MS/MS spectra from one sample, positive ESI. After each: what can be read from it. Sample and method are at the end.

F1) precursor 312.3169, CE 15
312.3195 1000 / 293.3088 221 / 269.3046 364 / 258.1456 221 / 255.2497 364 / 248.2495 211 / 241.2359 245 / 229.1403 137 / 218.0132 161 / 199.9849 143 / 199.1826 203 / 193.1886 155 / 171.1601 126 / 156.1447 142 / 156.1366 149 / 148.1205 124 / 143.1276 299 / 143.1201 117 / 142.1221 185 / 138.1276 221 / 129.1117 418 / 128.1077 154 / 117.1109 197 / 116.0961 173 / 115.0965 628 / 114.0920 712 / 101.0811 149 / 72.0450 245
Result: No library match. No confident formula. tR 10.6 min.

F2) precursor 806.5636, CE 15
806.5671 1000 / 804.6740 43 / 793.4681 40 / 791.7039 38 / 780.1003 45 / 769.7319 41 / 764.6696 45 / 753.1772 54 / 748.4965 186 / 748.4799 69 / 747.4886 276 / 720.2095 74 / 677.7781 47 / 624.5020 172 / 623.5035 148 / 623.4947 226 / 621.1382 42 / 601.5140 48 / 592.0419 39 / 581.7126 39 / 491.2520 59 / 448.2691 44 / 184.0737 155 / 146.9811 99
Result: Tentative composition C46H81NO8P+. The spectrum may be mixed. tR 10.8 min.

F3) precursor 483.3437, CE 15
483.3427 322 <precursor> / 441.9540 20 / 425.3304 65 / 424.3268 336 / 423.3224 1000 <C27H44NaO2+ loss of C2H4O2>
Result: Ion C29H48NaO4+, likely [M+Na]+ of C29H48O4; structure open. Likely class: Steroids and steroid derivatives. Estimated probability 0.87. tR 10.9 min.
Candidates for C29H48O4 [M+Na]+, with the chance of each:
- CC(=O)OC1CCC2(C)C3CCC4(C)C(C(C)CCCC(C)C)CCC4C3CC(=O)C2(O)C1 (0.16)
- CC(=O)OC1CC2C3CCC(C(C)C=CCC(C)C)C3(C)CCC2C2(C)CCC(O)CC12O (in silico) (0.03)
- none of these (0.81)

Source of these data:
Instrument: Waters SYNAPT G2-S
